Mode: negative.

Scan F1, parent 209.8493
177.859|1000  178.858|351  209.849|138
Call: Likely inorganic or metal-containing ion. Confidence 0.80. Eluted at 1835 s. Collision energy 21.5.

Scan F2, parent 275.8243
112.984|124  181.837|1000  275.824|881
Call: Likely inorganic or metal-containing ion. A better scan would help confirm this. Confidence 0.78. Eluted at 1835 s. Collision energy 21.5.

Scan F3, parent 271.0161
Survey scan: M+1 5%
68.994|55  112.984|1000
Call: Likely inorganic or metal-containing ion. A better scan would help confirm this. Confidence 0.78. Eluted at 1837 s. Collision energy 21.5.

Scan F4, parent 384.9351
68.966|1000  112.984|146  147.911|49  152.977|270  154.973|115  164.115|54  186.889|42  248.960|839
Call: Likely inorganic or metal-containing ion. Confidence 0.80. The spectrum may be mixed. Eluted at 1836 s. Collision energy 21.5.

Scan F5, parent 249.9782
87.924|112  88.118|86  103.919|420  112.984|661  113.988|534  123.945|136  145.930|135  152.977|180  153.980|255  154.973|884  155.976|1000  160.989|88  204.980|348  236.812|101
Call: Likely inorganic or metal-containing ion. Confidence 0.80. The spectrum may be mixed. Eluted at 1836 s. Collision energy 21.5.

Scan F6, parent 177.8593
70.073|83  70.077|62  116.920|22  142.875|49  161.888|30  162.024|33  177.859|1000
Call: Likely inorganic or metal-containing ion. A better scan would help confirm this. Confidence 0.78. Eluted at 1834 s. Collision energy 21.5.

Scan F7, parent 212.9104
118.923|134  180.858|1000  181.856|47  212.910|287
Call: Likely inorganic or metal-containing ion. Confidence 0.80. The spectrum may be mixed. Eluted at 1837 s. Collision energy 21.5.

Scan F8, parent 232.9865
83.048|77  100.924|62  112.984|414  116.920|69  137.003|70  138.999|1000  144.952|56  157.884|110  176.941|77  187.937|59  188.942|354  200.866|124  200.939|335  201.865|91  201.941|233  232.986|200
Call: Likely inorganic or metal-containing ion. Confidence 0.80. The spectrum may be mixed. Eluted at 1834 s. Collision energy 21.5.

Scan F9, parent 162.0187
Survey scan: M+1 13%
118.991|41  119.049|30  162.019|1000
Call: Likely inorganic or metal-containing ion. A better scan would help confirm this. Confidence 0.78. Eluted at 1838 s. Collision energy 21.5.

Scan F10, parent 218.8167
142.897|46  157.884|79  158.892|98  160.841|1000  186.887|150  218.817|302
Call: Likely inorganic or metal-containing ion. Confidence 0.80. Eluted at 1837 s. Collision energy 21.5.

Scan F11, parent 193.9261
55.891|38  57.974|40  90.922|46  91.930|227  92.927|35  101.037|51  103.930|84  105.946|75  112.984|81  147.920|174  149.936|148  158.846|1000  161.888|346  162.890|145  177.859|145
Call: Likely inorganic or metal-containing ion. Confidence 0.80. The spectrum may be mixed. Eluted at 1834 s. Collision energy 21.5.

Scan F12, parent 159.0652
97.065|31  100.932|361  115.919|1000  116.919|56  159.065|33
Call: Likely inorganic or metal-containing ion. Confidence 0.80. The spectrum may be mixed. Eluted at 1836 s. Collision energy 21.5.

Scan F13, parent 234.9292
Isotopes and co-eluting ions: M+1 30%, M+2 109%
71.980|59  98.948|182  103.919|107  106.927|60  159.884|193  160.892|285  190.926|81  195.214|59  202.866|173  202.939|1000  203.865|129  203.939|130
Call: Likely inorganic or metal-containing ion. Confidence 0.80. Eluted at 1834 s. Collision energy 21.5.

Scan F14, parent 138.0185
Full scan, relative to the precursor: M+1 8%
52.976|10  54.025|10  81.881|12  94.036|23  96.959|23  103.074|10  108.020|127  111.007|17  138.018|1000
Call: Likely inorganic or metal-containing ion. A better scan would help confirm this. Confidence 0.78. Eluted at 1837 s. Collision energy 21.5.

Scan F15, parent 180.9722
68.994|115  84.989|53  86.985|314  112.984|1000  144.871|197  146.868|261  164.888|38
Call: Likely inorganic or metal-containing ion. Confidence 0.80. The spectrum may be mixed. Eluted at 1837 s. Collision energy 21.5.

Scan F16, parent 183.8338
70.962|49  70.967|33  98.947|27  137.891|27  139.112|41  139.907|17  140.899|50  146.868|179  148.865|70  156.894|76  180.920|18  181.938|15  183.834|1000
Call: Likely inorganic or metal-containing ion. Confidence 0.80. Eluted at 1837 s. Collision energy 21.5.

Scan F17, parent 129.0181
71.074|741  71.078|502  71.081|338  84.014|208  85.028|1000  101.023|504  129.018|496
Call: Likely inorganic or metal-containing ion. A better scan would help confirm this. Confidence 0.78. The spectrum may be mixed. Eluted at 1835 s. Collision energy 21.5.

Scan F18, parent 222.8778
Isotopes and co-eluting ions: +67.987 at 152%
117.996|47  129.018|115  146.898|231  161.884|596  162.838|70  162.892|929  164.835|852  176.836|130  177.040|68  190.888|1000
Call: Likely inorganic or metal-containing ion. Confidence 0.80. Eluted at 1834 s. Collision energy 21.5.

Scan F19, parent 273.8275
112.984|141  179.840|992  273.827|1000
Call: Likely inorganic or metal-containing ion. A better scan would help confirm this. Confidence 0.78. Eluted at 1835 s. Collision energy 21.5.

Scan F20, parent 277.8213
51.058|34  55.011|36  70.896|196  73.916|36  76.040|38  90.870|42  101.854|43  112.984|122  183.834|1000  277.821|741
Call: Likely inorganic or metal-containing ion. A better scan would help confirm this. Confidence 0.78. Eluted at 1838 s. Collision energy 21.5.

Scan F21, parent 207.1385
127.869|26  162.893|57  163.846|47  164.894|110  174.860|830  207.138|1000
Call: Likely inorganic or metal-containing ion. Confidence 0.80. The spectrum may be mixed. Eluted at 1837 s. Collision energy 21.5.

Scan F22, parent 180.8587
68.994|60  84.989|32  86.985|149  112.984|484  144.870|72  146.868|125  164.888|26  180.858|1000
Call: Likely inorganic or metal-containing ion. Confidence 0.80. The spectrum may be mixed. Eluted at 1837 s. Collision energy 21.5.

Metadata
Sample origin: Solanum lycopersicum
Acquired on: Thermo Q Exactive Plus Orbitrap
Study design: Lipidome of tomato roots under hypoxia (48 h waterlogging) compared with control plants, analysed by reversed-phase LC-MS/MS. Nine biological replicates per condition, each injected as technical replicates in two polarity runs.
Method: C30 reversed phase, negative mode
Material: roots
Extract: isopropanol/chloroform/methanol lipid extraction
Treatment: hypoxia (48 h waterlogging)
Strain: Moneymaker
Project: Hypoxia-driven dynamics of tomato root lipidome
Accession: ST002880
